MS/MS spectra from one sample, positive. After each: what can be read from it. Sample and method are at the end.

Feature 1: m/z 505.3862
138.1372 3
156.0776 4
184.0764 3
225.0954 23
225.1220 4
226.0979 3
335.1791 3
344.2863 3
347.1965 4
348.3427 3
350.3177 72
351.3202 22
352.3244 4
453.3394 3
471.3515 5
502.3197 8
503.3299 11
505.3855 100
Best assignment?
Ion formula probably C31H53O5+. A better scan would help confirm this. Observed at 323 s.

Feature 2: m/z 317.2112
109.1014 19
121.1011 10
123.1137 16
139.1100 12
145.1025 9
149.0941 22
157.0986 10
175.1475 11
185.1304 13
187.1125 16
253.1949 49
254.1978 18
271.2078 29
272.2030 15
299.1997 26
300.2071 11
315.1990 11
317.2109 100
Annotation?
Composition C20H29O3+; not identified further. Observed at 333 s.

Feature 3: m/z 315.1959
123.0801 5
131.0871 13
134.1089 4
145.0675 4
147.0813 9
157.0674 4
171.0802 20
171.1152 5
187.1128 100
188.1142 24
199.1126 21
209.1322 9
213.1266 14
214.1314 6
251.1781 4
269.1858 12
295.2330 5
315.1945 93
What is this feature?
Composition C20H27O3+; not identified further. A better scan would help confirm this. Observed at 328 s.

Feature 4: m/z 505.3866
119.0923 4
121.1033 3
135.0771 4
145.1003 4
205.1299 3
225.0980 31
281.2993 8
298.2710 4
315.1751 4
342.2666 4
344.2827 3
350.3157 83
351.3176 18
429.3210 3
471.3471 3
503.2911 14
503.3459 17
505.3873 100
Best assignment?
Ion formula probably C31H53O5+. A better scan would help confirm this. Observed at 322 s.
Peak assignments: 145.1003 C11H13+; 505.3873 C31H53O5+ (precursor)

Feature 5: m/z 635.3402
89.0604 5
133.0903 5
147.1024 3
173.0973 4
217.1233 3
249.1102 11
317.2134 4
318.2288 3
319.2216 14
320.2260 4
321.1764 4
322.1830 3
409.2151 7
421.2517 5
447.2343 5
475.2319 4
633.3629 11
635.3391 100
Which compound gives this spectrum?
Ion formula probably C30H47N6O9+. The call may need more than this one scan. Observed at 321 s.
Peak assignments: 89.0604 C4H9O2+; 317.2134 C23H27N+•; 318.2288 C17H28N5O+; 319.2216 C15H31N2O5+; 321.1764 C12H25N4O6+; 635.3391 C30H47N6O9+ (precursor)

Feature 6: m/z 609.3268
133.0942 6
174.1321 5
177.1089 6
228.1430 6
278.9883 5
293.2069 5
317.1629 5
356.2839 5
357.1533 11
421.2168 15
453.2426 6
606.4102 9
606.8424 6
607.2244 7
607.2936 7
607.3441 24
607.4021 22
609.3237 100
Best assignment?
Ion formula probably C30H50NaO11+. This ion alone may not settle the call. Observed at 325 s.

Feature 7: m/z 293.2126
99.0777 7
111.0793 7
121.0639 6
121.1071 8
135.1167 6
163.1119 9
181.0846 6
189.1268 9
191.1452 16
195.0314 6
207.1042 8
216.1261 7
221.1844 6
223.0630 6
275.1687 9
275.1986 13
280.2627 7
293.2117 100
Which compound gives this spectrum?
Ion formula probably C18H29O3+. A better scan would help confirm this. Observed at 326 s.

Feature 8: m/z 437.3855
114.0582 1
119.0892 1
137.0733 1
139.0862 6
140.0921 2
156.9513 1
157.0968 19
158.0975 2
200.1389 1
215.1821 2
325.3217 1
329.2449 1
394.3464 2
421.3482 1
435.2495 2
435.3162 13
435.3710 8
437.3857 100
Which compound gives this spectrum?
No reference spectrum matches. No confident formula. Low-mass fragments fit 157.0968 C7H13N2O2+, 139.0862 C7H11N2O+. Observed at 333 s.

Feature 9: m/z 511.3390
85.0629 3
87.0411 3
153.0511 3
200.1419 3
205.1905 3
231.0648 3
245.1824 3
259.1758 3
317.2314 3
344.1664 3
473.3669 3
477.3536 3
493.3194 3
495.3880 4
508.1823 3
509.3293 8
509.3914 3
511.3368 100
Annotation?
Ion formula probably C30H48NaO5+. A better scan would help confirm this. Observed at 328 s.

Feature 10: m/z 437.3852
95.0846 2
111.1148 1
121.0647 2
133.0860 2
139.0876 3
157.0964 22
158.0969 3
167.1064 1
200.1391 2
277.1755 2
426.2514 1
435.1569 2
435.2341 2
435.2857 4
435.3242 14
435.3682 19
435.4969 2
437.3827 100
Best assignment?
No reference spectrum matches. No confident formula. Low-mass fragments fit 133.0860 C6H13O3+, 121.0647 C8H9O+. Observed at 332 s.

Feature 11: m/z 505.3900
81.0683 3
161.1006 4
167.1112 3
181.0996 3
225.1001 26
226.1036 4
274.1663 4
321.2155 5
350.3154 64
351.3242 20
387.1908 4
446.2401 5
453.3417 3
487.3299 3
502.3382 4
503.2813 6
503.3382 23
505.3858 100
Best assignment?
Ion formula probably C31H53O5+. A better scan would help confirm this. Observed at 324 s.

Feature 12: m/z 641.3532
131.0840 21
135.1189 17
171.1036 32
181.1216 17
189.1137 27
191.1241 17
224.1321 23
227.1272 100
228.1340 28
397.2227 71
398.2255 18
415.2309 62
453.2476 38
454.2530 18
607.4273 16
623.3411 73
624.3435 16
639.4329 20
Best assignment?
Ion formula probably C33H53O12+. This ion alone may not settle the call. Observed at 324 s.

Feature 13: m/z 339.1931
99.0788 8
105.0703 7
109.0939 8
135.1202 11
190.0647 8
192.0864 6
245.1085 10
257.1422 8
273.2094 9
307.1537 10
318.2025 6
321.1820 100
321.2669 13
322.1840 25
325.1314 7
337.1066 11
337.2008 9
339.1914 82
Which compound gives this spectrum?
Tentatively CC(C)(O)c1ccc2c(c1)CCC1C(C)(C(=O)O)CCCC21C (C20H28O3, [M+Na]+). Observed at 322 s.
Peak assignments: 105.0703 C8H9+; 321.1820 C20H26NaO2+ (H2O lost); 339.1914 C20H28NaO3+ (precursor)
Possible structures for C20H28O3 [M+Na]+ (probability): CC(C)(O)c1ccc2c(c1)CCC1C(C)(C(=O)O)CCCC21C (0.58); other (0.42)

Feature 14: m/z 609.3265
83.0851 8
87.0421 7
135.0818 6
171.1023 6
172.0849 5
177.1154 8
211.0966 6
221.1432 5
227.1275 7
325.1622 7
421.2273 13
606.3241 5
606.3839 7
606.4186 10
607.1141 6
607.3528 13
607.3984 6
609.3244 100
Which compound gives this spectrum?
Ion formula probably C30H50NaO11+. This ion alone may not settle the call. Observed at 324 s.

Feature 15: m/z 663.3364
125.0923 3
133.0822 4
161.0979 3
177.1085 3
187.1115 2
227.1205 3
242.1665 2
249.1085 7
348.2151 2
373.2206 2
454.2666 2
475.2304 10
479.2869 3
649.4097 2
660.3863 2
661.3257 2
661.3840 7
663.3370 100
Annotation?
Ion formula probably C33H52NaO12+. A better scan would help confirm this. Observed at 325 s.
